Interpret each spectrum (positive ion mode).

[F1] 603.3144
263.1386 100 C14H19N2O3+
155.0811 38 C7H11N2O2+
433.2089 30 C21H29N4O6+
264.1461 27 C12H18N5O2+
320.1631 22
434.2104 21
86.0603 19 C4H8NO+
120.0796 19
571.2662 17 C28H37N5O8+•
171.0720 16
313.1834 15 C9H25N6O6+
377.1484 15 C19H23NO7+•
127.0894 14
274.1623 14
Which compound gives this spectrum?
Best ion formula, uncertain: C29H43N6O8+. tR 159 s.

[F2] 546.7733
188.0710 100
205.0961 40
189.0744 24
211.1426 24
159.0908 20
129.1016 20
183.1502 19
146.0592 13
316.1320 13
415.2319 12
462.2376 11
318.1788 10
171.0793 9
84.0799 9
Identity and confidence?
Low-mass fragments fit 159.0908 C10H11N2+, 84.0799 C5H10N+. Commonly read as 159.0908 (tryptophan immonium), though other structures fit. Formula: undetermined. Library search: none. tR 160 s.

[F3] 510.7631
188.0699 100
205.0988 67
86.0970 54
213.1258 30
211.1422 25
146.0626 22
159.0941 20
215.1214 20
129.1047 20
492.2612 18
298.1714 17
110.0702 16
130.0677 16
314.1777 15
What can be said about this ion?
Low-mass fragments fit 86.0970 C5H12N+. Commonly read as 86.0970 (leucine or isoleucine immonium), though other structures fit. Formula: undetermined. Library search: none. tR 160 s.

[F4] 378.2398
86.0966 100 C5H12N+
120.0822 45
185.1658 32 C10H21N2O+
159.0954 25
84.0795 25
167.0834 19
130.0632 17
294.1519 16
170.0599 15 C11H8NO+
86.0602 13 C4H8NO+
213.1634 13 C16H21+
339.0754 12
239.0682 12
136.0751 11 C8H10NO+
Annotation?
Ion C20H32N3O4+, likely [M+H]+ of C20H31N3O4; structure open. A better scan would help confirm this. tR 162 s.
Ranked candidates for C20H31N3O4 [M+H]+: 0.14 Leu-Phe-Val, CC(C)CC(N)C(=O)NC(Cc1ccccc1)C(=O)NC(C(=O)O)C(C)C | 0.09 Leu-Val-Phe, CC(C)CC(N)C(=O)NC(C(=O)NC(Cc1ccccc1)C(=O)O)C(C)C | 0.07 Ile-Phe-Val, CCC(C)C(N)C(=O)NC(Cc1ccccc1)C(=O)NC(C(=O)O)C(C)C | 0.03 Phe-Leu-Val, CC(C)CC(NC(=O)C(N)Cc1ccccc1)C(=O)NC(C(=O)O)C(C)C | 0.03 CCCC(NC(=O)C(Cc1ccccc1)NC(=O)C(N)CC(C)C)C(=O)O (in silico) | 0.64 other

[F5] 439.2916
86.0970 100 C5H12N+
211.1438 90 C11H19N2O2+
183.1475 59
116.0715 46 C5H10NO2+
129.1011 36
120.0796 34
84.0807 27 C5H10N+
159.0862 26
229.1558 23 C11H21N2O3+
184.1529 21
261.1592 21 C15H21N2O2+
185.1601 21
198.1335 20
146.0577 20
Identity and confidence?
Best ion formula, uncertain: C22H39N4O5+. tR 162 s.
Ranked candidates for C22H38N4O5 [M+H]+: 0.07 CC(C)CC(N)C(=O)N1CCCC1C(=O)N1CCCC1C(=O)NC(CC(C)C)C(=O)O | 0.04 CC(C)CC(N)C(=O)N1CCCC1C(=O)NC(CC(C)C)C(=O)N1CCCC1C(=O)O (in silico) | 0.03 CCC(C)C(NC(=O)C1CCCN1C(=O)C(N)CC(C)C)C(=O)N1CCCC1C(=O)O (in silico) | 0.86 other

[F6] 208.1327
120.0811 100 C8H10N+
103.0549 18 C8H7+
114.0903 10
98.0598 10 C5H8NO+
154.0737 9
84.9603 5
183.1486 5
138.1290 4
121.0815 4
155.1542 4
152.0687 3
82.0714 3
Which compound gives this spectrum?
The ion is C12H18NO2+. A better scan would help confirm this. tR 163 s.

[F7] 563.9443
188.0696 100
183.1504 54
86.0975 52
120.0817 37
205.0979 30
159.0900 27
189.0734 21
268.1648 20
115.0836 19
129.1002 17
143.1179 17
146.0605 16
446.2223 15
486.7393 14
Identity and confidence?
Low-mass fragments fit 120.0817 C8H10N+. Commonly read as 120.0817 (phenylalanine immonium), though other structures fit. Formula: undetermined. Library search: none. tR 165 s.

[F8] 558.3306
360.1923 100 C19H26N3O4+
263.1369 70
86.0961 40 C5H12N+
166.0868 29 C9H12NO2+
195.1138 25 C10H15N2O2+
126.0569 22
264.1454 21
171.1467 21
136.0760 20 C8H10NO+
110.0695 18
361.1951 17
256.1443 15 C15H18N3O+
183.0959 14
212.0980 14
What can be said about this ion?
Ion C29H44N5O6+, likely [M+H]+ of C29H43N5O6; structure open. A better scan would help confirm this. tR 165 s.
Ranked candidates for C29H43N5O6 [M+H]+: 0.36 CC(C)C(N)C(=O)NC(C(=O)N1CCCC1C(=O)N1CCCC1C(=O)NC(Cc1ccccc1)C(=O)O)C(C)C | 0.64 other

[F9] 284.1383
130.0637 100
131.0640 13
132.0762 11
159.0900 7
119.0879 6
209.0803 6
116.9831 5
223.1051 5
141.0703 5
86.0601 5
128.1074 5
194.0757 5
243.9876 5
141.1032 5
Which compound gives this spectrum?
Best ion formula, uncertain: C16H18N3O2+. tR 167 s.

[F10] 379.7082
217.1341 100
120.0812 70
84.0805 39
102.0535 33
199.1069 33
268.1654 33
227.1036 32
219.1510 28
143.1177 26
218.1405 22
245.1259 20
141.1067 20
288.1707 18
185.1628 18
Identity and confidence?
Low-mass fragments fit 120.0812 C8H10N+, 84.0805 C5H10N+. Commonly read as 120.0812 (phenylalanine immonium), 84.0805 (lysine or pipecolate immonium), though other structures fit. Formula: undetermined. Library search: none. tR 167 s.

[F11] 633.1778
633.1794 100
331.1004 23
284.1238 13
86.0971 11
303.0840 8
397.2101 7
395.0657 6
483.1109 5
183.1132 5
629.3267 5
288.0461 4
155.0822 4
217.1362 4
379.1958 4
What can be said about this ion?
Low-mass fragments fit 86.0971 C5H12N+. Commonly read as 86.0971 (leucine or isoleucine immonium), though other structures fit. Formula candidates: C25H33N2O17+ (83% of fragment height). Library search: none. tR 171 s.

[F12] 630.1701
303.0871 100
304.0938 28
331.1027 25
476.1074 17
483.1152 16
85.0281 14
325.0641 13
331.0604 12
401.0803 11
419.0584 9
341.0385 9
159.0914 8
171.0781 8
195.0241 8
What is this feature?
Low-mass fragments fit 159.0914 C10H11N2+, 85.0281 C4H5O2+. Formula: undetermined. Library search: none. tR 173 s.

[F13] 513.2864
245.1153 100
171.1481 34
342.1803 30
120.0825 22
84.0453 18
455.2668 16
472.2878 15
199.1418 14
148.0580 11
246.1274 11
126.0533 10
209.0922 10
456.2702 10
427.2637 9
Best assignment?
Low-mass fragments fit 84.0453 C4H6NO+. Commonly read as 84.0453 (glutamate or glutamine fragment), though other structures fit. Formula: undetermined. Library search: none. tR 175 s.

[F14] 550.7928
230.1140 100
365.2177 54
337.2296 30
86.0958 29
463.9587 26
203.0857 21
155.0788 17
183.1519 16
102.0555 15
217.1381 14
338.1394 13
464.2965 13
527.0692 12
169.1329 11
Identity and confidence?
Low-mass fragments fit 102.0555 C4H8NO2+, 86.0958 C5H12N+. Commonly read as 86.0958 (leucine or isoleucine immonium), though other structures fit. Formula: undetermined. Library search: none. tR 175 s.

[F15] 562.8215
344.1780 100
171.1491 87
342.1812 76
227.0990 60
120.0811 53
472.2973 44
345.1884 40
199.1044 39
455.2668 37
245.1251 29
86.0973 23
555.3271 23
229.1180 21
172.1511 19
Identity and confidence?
Low-mass fragments fit 120.0811 C8H10N+, 86.0973 C5H12N+. Commonly read as 120.0811 (phenylalanine immonium), 86.0973 (leucine or isoleucine immonium), though other structures fit. Formula: undetermined. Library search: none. tR 186 s.

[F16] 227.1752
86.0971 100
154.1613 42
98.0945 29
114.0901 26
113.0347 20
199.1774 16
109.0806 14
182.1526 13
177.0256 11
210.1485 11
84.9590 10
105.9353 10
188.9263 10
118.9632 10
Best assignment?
The ion is C12H23N2O2+. tR 192 s.

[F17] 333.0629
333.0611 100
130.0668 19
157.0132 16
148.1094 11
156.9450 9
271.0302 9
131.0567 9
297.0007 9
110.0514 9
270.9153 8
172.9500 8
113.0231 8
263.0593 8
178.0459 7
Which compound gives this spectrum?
The ion is C12H14N4NaO4S+. This ion alone may not settle the call. tR 203 s.

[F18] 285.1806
86.0962 100 C5H12N+
84.0443 63 C4H6NO+
197.1275 43 C10H17N2O2+
132.1016 19 C6H14NO2+
266.1716 16
101.0717 16 C4H9N2O+
152.1030 16
134.9236 15
214.8767 15
133.0961 14
234.9469 14
155.0777 14
206.9626 14
174.0457 13
Best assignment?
Best ion formula, uncertain: C14H25N2O4+. tR 212 s.

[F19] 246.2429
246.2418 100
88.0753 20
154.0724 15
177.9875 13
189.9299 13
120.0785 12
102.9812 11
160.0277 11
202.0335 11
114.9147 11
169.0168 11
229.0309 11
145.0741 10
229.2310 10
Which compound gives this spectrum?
Best ion formula, uncertain: C14H32NO2+. Much of the strong signal is not assigned to this ion. tR 217 s.

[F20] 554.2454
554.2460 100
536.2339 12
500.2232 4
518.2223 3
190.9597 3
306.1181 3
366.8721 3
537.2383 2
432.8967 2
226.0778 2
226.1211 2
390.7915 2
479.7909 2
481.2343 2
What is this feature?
Mass differences fit H2O to 536.2339, 2 H2O to 518.2223. Formula: undetermined. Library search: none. tR 237 s.

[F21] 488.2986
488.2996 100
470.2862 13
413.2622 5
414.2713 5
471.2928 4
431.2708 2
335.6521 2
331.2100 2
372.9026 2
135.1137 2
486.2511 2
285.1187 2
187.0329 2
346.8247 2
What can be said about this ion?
[M+Na]+ of C26H43NO6; a weak lead is glycocholic acid, CC(CCC(=O)NCC(=O)O)C1CCC2C3C(O)CC4CC(O)CCC4(C)C3CC(O)C12C or something close to it. tR 254 s.

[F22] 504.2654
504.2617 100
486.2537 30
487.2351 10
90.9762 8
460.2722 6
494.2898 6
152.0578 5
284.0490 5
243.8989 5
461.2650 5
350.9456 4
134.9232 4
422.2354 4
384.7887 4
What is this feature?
Mass differences fit H2O to 486.2537. Formula: undetermined. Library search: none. tR 256 s.

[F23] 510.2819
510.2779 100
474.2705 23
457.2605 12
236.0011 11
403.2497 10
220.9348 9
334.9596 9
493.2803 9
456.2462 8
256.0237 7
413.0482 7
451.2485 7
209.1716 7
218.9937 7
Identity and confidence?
Formula candidates: C23H45NO9P+ (54% of fragment height). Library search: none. tR 256 s.

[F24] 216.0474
216.0488 100 C12H10NOS+ (precursor)
201.0243 52 C11H7NOS+•
198.0372 16 C12H8NS+
188.0543 11
128.0609 11
202.0260 10
171.0244 10
129.0695 9 C10H9+
161.0426 7 C10H9S+
84.9599 6
162.0500 5
145.0652 4 C10H9O+
176.9331 4
155.0579 4
Best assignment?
Ion C12H10NOS+, likely [M+H]+ of C12H9NOS; structure open. A better scan would help confirm this. tR 261 s.

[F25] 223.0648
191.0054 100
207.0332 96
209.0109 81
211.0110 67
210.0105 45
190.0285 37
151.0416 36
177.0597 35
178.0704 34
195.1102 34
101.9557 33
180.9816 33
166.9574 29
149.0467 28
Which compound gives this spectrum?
Best ion formula, uncertain: C9H19S3+. A better scan would help confirm this. Much of the strong signal is not assigned to this ion. tR 271 s.

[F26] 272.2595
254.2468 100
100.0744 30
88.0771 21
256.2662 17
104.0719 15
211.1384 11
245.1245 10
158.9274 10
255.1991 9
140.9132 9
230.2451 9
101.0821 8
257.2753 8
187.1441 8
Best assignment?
The ion is C16H34NO2+. tR 272 s.

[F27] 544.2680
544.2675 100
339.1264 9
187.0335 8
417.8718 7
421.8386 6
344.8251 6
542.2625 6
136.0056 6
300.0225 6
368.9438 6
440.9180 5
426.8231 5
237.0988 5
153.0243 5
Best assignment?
Best ion formula, uncertain: C31H39NNaO6+. A better scan would help confirm this. tR 284 s.

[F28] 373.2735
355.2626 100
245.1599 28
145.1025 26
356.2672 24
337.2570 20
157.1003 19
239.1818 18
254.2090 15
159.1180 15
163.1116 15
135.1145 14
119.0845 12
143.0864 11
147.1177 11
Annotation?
The ion is C24H37O3+. tR 288 s.

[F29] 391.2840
355.2637 100 C24H35O2+
356.2649 27
213.1635 24 C16H21+
105.0700 18 C8H9+
171.1185 17
259.1660 17
157.1002 16 C12H13+
241.1970 14
147.1159 13 C11H15+
261.1873 13
95.0853 12 C7H11+
121.1021 12 C9H13+
159.1168 11 C12H15+
191.1087 11
Which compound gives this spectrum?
The ion is C24H39O4+. Likely class: Steroids and steroid derivatives. A better scan would help confirm this. tR 289 s.

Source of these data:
Mass spectrometer: maXis
Study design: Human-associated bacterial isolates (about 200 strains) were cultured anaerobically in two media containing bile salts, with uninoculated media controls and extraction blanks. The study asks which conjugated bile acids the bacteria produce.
Medium: fecal culture medium with bile salts
Strain: Enterococcus faecium ERV99
Method: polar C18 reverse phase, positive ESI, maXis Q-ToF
Time: 72 h anaerobic incubation
Extract: methanol
Run type: medium control
Project: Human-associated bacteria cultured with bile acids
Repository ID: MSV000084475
